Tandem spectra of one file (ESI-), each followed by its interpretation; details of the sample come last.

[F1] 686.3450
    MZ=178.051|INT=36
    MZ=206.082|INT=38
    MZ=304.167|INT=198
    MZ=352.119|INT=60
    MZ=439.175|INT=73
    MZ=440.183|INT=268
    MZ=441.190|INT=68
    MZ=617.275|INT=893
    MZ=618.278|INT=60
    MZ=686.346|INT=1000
Formula candidates: C39H48N3O8-, score 0.32. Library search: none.

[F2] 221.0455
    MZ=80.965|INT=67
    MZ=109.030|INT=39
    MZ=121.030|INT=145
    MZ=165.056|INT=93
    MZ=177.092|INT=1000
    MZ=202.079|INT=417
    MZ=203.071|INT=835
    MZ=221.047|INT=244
Ion formula probably C11H9O5-.

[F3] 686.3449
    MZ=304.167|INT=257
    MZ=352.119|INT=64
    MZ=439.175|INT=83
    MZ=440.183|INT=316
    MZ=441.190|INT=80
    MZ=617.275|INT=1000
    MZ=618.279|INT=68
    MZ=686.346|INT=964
Formula candidates: C39H48N3O8-, score 0.36. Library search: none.

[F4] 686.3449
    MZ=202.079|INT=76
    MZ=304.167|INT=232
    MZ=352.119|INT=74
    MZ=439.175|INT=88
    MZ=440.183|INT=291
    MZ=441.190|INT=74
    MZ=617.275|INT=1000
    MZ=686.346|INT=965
Formula candidates: C39H48N3O8-, score 0.31. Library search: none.

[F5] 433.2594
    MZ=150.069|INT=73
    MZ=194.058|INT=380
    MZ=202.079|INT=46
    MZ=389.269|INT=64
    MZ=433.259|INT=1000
Ion formula probably C25H37O6-.
Peaks: 150.069 = C9H10O2-•; 194.058 = C10H10O4-•; 389.269 = C24H37O4- (loss of CO2); 433.259 = C25H37O6- precursor

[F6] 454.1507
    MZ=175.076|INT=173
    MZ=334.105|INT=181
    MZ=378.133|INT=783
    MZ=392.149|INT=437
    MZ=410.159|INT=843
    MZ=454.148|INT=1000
Ion C24H24NO8-, likely [M-H]- of C24H25NO8; structure open.

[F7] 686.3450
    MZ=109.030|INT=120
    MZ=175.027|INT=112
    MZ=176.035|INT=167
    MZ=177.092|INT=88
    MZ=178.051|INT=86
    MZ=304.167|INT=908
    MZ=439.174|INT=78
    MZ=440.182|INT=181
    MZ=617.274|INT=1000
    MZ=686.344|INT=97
By mass alone: 109.030 C6H5O2-. Formula candidates: C39H48N3O8-, score 0.31. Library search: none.

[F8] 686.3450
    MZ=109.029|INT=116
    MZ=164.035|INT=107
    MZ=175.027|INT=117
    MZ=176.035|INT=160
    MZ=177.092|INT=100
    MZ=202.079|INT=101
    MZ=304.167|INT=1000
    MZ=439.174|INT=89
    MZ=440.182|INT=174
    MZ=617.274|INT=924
By mass alone: 109.029 C6H5O2-. Formula candidates: C39H48N3O8-, score 0.33. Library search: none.

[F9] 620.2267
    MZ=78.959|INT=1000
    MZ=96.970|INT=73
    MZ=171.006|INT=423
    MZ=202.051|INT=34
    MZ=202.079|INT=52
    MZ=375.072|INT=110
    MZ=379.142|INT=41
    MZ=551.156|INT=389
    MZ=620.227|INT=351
Formula candidates: C30H39NO11P-, score 0.68. Top candidate: [M-H]- of C30H40NO11P. Under C30H39NO11P-: fragments: 171.006 C3H8O6P-, 96.970 H2O4P-, 78.959 O3P-. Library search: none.

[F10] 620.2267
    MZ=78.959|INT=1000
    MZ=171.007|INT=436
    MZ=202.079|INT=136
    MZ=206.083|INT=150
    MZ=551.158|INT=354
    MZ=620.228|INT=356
Formula candidates: C30H39NO11P-, score 0.59. Top candidate: [M-H]- of C30H40NO11P. Under C30H39NO11P-: peaks explained: 206.083 C11H12NO3-, 171.007 C3H8O6P-, 78.959 O3P-. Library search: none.

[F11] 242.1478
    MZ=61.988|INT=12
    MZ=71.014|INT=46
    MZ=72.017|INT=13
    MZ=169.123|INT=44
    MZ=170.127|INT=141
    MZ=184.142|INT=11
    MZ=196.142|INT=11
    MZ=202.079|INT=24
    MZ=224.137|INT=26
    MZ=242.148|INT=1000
Ion formula C13H21O4-; adduct and structure open. The selected precursor is its M+1 isotope peak.

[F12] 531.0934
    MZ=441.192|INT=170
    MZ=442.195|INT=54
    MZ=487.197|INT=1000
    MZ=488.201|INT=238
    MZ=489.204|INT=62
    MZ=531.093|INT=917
Ion formula C28H19O11-; adduct and structure open. A better scan would help confirm this. Some main peaks are unassigned, so the spectrum may be mixed.

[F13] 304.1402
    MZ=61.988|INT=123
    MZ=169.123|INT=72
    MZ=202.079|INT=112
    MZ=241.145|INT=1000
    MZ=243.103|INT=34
By mass alone: 169.123 C10H17O2-. Formula candidates: C13H22NO7-, score 0.85. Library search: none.

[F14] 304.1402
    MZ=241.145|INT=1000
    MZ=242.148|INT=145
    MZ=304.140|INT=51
Ion formula probably C13H22NO7-.

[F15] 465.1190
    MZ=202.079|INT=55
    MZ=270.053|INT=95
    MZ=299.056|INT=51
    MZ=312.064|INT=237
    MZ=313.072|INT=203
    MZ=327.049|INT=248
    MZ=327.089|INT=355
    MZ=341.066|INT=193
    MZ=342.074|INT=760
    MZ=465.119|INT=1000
Ion C25H21O9-, likely [M-H]- of C25H22O9; structure open.
Peaks: 270.053 = C15H10O5-•; 299.056 = C16H11O6-; 312.064 = C17H12O6-•; 313.072 = C17H13O6-; 341.066 = C18H13O7-; 342.074 = C18H14O7-•; 465.119 = C25H21O9- precursor

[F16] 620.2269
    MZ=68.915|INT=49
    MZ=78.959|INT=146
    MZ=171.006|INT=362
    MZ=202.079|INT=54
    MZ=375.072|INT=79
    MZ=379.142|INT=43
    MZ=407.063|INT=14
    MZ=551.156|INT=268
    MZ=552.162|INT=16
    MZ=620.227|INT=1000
Formula candidates: C30H39NO11P-, score 0.61. Top candidate: [M-H]- of C30H40NO11P. Under C30H39NO11P-: assigned ions: 171.006 C3H8O6P-, 78.959 O3P-. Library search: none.

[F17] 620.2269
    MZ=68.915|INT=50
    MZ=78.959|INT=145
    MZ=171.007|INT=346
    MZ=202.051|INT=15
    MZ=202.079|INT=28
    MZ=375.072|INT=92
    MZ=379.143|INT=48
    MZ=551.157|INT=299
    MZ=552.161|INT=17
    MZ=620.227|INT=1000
Formula candidates: C30H39NO11P-, score 0.63. Top candidate: [M-H]- of C30H40NO11P. Under C30H39NO11P-: fragment formulas: 202.051 C11H8NO3-, 171.007 C3H8O6P-, 78.959 O3P-. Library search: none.

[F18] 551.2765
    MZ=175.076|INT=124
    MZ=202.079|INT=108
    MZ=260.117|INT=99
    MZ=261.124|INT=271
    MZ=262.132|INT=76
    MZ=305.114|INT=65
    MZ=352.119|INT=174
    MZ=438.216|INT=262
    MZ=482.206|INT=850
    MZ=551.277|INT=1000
Ion C31H39N2O7-, likely [M-H]- of C31H40N2O7; structure open.
Peaks: 175.076 = C11H11O2-; 260.117 = C14H16N2O3-•; 261.124 = C14H17N2O3-; 305.114 = C15H17N2O5-; 352.119 = C20H18NO5-; 438.216 = C25H30N2O5-•; 482.206 = C26H30N2O7-•; 551.277 = C31H39N2O7- precursor

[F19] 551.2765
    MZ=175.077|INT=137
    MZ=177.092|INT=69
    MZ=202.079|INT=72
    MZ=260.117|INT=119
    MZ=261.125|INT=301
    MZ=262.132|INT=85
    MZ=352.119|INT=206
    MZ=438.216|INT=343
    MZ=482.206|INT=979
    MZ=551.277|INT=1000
Ion C31H39N2O7-, likely [M-H]- of C31H40N2O7; structure open.
Peaks: 175.077 = C11H11O2-; 177.092 = C11H13O2-; 260.117 = C14H16N2O3-•; 261.125 = C14H17N2O3-; 352.119 = C20H18NO5-; 438.216 = C25H30N2O5-•; 482.206 = C26H30N2O7-•; 551.277 = C31H39N2O7- precursor

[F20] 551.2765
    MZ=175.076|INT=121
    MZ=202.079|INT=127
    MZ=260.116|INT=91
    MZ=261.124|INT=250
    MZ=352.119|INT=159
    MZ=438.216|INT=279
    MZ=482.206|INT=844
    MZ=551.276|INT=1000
Ion C31H39N2O7-, likely [M-H]- of C31H40N2O7; structure open.
Peaks: 175.076 = C11H11O2-; 260.116 = C14H16N2O3-•; 261.124 = C14H17N2O3-; 352.119 = C20H18NO5-; 438.216 = C25H30N2O5-•; 482.206 = C26H30N2O7-•; 551.276 = C31H39N2O7- precursor

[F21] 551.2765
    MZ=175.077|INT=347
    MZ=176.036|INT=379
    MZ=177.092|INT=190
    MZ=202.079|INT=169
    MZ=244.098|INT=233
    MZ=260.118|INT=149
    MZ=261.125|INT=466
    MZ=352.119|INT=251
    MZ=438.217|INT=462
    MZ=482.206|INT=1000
Ion C31H39N2O7-, likely [M-H]- of C31H40N2O7; structure open.
Peaks: 175.077 = C11H11O2-; 176.036 = C9H6NO3-; 177.092 = C11H13O2-; 244.098 = C14H14NO3-; 261.125 = C14H17N2O3-; 352.119 = C20H18NO5-; 438.217 = C25H30N2O5-•; 482.206 = C26H30N2O7-•

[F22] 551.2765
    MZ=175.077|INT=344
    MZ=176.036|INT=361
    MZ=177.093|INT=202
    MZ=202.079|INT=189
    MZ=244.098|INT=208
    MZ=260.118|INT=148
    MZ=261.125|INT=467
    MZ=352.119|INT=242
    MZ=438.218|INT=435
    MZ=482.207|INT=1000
Ion C31H39N2O7-, likely [M-H]- of C31H40N2O7; structure open.
Peaks: 175.077 = C11H11O2-; 176.036 = C9H6NO3-; 177.093 = C11H13O2-; 244.098 = C14H14NO3-; 260.118 = C14H16N2O3-•; 261.125 = C14H17N2O3-; 352.119 = C20H18NO5-; 482.207 = C26H30N2O7-•

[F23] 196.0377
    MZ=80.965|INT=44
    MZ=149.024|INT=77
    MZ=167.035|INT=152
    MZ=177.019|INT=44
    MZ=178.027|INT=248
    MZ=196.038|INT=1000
Precursor loses H2O to 178.027. Formula candidates: C5H11NO5P-, score 0.80. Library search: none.

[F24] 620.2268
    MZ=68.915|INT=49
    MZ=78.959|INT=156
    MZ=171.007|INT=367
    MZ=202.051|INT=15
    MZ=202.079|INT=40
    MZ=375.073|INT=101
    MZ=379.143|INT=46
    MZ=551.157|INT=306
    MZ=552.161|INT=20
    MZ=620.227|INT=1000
Formula candidates: C30H39NO11P-, score 0.63. Top candidate: [M-H]- of C30H40NO11P. Under C30H39NO11P-: fragment formulas: 202.051 C11H8NO3-, 171.007 C3H8O6P-, 78.959 O3P-. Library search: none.

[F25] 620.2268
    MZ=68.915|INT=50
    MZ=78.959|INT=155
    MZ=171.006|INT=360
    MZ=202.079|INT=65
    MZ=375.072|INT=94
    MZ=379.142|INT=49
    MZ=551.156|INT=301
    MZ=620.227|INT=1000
Formula candidates: C30H39NO11P-, score 0.59. Top candidate: [M-H]- of C30H40NO11P. Under C30H39NO11P-: fragment formulas: 171.006 C3H8O6P-, 78.959 O3P-. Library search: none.

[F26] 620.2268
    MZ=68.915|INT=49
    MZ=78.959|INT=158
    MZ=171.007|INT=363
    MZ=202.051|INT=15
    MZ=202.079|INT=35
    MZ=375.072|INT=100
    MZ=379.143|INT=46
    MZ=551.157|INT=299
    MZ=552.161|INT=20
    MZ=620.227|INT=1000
Formula candidates: C30H39NO11P-, score 0.64. Top candidate: [M-H]- of C30H40NO11P. Under C30H39NO11P-: peaks explained: 202.051 C11H8NO3-, 171.007 C3H8O6P-, 78.959 O3P-. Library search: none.

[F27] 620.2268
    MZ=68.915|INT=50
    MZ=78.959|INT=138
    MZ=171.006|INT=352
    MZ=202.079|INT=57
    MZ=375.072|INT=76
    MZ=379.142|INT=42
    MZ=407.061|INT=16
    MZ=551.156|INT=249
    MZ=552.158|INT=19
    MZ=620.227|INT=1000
Formula candidates: C30H39NO11P-, score 0.68. Top candidate: [M-H]- of C30H40NO11P. Under C30H39NO11P-: main product ions: 171.006 C3H8O6P-, 78.959 O3P-. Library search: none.

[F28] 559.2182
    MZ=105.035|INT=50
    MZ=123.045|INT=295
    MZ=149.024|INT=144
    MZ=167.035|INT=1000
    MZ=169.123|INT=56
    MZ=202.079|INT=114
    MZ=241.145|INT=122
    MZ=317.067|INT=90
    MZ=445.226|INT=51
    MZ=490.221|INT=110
Ion formula probably C29H35O11-.
Peaks: 105.035 = C7H5O-; 123.045 = C7H7O2-; 149.024 = C8H5O3-; 167.035 = C8H7O4-; 169.123 = C10H17O2-; 241.145 = C13H21O4-; 317.067 = C16H13O7-; 490.221 = C26H34O9-•

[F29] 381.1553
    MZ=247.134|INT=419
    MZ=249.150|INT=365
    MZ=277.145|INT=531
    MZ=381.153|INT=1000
Ion C19H25O8-, likely [M-H]- of C19H26O8; structure open.
Peaks: 247.134 = C15H19O3-; 249.150 = C15H21O3-; 277.145 = C16H21O4-; 381.153 = C19H25O8- precursor

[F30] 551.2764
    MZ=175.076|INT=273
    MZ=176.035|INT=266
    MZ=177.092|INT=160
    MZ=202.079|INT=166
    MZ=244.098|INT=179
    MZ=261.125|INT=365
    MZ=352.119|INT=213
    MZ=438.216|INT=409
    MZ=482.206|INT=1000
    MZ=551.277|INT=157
Ion C31H39N2O7-, likely [M-H]- of C31H40N2O7; structure open.
Peaks: 175.076 = C11H11O2-; 176.035 = C9H6NO3-; 177.092 = C11H13O2-; 244.098 = C14H14NO3-; 261.125 = C14H17N2O3-; 352.119 = C20H18NO5-; 438.216 = C25H30N2O5-•; 482.206 = C26H30N2O7-•; 551.277 = C31H39N2O7- precursor
